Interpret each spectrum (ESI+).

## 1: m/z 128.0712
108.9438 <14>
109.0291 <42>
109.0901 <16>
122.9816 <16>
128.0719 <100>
Ion formula probably C6H10NO2+. Retention 0.8 min.

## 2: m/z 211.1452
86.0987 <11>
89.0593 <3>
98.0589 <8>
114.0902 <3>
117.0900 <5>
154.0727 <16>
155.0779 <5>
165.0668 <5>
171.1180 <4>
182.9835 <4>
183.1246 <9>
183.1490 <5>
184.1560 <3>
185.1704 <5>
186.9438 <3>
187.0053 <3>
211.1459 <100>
Losses from the precursor: CO to 183.1490. Fragments with one fitting formula: 89.0593 C4H9O2+. Commonly read as 89.0593 (polyethylene glycol unit), though other structures fit. No confident formula. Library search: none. Retention 0.8 min.

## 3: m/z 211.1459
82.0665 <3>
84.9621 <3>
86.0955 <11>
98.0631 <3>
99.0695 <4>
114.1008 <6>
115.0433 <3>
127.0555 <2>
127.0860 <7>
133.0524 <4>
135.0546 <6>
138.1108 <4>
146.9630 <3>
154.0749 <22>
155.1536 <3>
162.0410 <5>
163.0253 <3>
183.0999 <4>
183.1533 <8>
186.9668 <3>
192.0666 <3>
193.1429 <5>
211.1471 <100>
No confident formula. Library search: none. Retention 0.8 min.

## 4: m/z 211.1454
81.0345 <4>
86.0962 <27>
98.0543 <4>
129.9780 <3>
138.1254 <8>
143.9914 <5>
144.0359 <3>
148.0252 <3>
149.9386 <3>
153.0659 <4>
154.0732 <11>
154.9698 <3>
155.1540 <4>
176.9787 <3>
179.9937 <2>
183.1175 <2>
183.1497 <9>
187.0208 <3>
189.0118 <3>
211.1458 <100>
C11H19N2O2+; most likely C11H18N2O2 as [M+H]+. No structure assigned. Likely class: Carboxylic acids and derivatives. (p = 0.78). Retention 0.8 min.
Chance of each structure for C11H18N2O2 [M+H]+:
- Cyclo(proline-leucine), CC(C)CC1NC(=O)C2CCCN2C1=O (0.17)
- CCCCC1NC(=O)C2CCCN2C1=O (0.04)
- none of these (0.79)
Peaks:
- 81.0345 C5H5O+
- 86.0962 C5H12N+
- 153.0659 C7H9N2O2+ (C4H10 lost)
- 154.0732 C7H10N2O2+•
- 155.1540 C9H19N2+ (C2O2 lost)
- 183.1497 C10H19N2O+ (CO lost)
- 211.1458 precursor

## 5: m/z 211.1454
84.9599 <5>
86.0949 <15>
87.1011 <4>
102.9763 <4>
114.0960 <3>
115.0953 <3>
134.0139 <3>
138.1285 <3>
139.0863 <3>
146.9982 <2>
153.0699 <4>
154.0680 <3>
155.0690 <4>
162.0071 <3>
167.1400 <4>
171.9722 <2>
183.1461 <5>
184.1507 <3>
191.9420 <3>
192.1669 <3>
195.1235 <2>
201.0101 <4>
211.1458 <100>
C11H19N2O2+; most likely C11H18N2O2 as [M+H]+. No structure assigned. Retention 0.9 min.

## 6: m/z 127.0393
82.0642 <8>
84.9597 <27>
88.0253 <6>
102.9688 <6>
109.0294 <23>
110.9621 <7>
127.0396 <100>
Ion formula C6H7O3+; adduct and structure open. A better scan would help confirm this. Retention 1.1 min.

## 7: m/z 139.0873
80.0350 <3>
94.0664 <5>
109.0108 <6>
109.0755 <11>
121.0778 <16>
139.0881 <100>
Ion formula C7H11N2O+; adduct and structure open. A better scan would help confirm this. Retention 1.2 min.

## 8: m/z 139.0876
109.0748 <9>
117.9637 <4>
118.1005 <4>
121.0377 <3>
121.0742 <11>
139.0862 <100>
Ion formula probably C7H11N2O+. A better scan would help confirm this. Retention 1.2 min.

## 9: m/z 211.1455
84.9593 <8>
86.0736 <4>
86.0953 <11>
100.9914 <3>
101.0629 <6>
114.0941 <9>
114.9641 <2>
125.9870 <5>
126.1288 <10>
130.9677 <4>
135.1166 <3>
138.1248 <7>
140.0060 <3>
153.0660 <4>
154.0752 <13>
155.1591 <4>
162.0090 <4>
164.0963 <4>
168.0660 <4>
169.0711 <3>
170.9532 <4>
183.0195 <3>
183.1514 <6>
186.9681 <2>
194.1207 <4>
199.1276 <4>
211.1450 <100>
Ion formula probably C11H19N2O2+. Retention 1.3 min.

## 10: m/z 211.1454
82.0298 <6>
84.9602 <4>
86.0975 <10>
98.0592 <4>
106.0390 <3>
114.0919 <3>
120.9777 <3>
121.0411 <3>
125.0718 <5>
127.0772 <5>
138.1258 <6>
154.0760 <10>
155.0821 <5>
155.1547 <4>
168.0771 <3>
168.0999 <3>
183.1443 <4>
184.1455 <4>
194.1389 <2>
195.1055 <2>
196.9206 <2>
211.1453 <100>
Ion formula probably C11H19N2O2+. Retention 1.3 min.

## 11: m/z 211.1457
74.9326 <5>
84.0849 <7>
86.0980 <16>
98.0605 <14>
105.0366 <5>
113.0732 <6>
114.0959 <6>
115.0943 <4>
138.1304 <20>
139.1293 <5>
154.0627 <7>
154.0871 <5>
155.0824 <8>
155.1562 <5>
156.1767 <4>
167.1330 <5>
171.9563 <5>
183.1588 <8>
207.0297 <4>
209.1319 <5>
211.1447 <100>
Ion formula probably C11H19N2O2+. Retention 1.3 min.

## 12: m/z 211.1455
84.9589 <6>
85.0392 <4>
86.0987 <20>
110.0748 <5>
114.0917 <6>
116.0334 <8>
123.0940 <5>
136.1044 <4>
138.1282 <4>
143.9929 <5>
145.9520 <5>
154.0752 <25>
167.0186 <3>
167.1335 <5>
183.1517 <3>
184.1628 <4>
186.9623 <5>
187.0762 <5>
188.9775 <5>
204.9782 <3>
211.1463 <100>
Fragments with one fitting formula: 138.1282 C9H16N+, 114.0917 C6H12NO+, 85.0392 C3H5N2O+. No confident formula. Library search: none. Retention 1.4 min.

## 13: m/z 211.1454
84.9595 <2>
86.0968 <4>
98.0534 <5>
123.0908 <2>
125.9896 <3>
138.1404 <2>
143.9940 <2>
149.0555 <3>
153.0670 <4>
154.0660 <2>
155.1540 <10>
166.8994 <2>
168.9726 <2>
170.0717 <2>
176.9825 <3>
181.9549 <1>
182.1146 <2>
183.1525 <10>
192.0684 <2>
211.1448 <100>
Ion formula C11H19N2O2+; adduct and structure open. A better scan would help confirm this. Retention 1.4 min.

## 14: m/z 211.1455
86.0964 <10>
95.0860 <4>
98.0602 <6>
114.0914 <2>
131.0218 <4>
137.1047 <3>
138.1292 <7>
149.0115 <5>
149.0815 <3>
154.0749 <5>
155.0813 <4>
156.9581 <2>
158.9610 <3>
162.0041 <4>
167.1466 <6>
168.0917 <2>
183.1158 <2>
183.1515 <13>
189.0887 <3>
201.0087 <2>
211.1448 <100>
Ion formula probably C11H19N2O2+. Retention 1.4 min.

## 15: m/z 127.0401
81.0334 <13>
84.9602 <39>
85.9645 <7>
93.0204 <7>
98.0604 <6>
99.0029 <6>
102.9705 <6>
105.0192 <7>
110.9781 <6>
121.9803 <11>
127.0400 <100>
Ion formula probably C6H7O3+. A better scan would help confirm this. Retention 1.4 min.

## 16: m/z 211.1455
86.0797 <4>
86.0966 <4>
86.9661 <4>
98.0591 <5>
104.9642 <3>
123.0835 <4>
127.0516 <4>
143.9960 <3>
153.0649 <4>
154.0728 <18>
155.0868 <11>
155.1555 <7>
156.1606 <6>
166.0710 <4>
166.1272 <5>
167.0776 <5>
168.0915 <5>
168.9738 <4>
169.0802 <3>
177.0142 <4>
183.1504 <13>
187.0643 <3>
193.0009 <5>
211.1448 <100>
[M+H]+ of C11H18N2O2; a weak lead is Cyclo(proline-leucine), CC(C)CC1NC(=O)C2CCCN2C1=O or something close to it. Retention 1.5 min.

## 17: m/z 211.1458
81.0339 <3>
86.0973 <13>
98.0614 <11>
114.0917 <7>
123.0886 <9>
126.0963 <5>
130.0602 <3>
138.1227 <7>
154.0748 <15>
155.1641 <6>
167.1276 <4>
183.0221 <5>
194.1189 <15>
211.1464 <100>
Losses from the precursor: NH3 to 194.1189. Tentative formulas, best first: C11H19N2O2+ 0.82. Top candidate: [M+H]+ of C11H18N2O2. Under C11H19N2O2+: assigned ions: 194.1189 C11H16NO2+, 114.0917 C6H12NO+, 86.0973 C5H12N+, 81.0339 C5H5O+. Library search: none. Retention 1.5 min.

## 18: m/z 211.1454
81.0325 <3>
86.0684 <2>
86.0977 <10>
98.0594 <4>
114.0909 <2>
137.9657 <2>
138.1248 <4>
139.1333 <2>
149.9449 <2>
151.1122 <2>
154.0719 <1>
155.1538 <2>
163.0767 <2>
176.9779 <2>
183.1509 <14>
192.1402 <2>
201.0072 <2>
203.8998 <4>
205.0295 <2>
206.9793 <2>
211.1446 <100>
Ion formula C11H19N2O2+; adduct and structure open. Retention 1.5 min.

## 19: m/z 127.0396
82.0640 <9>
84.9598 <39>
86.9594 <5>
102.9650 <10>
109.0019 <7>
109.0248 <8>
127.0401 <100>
Ion formula probably C6H7O3+. A better scan would help confirm this. Retention 1.5 min.

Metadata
Mass spectrometer: maXis 4G
Method: direct injection, maXis 4G
Run type: blank
Title: AMG Bloom Attack untreated supernatant
Keywords: bloom, bacteria, cultures
MassIVE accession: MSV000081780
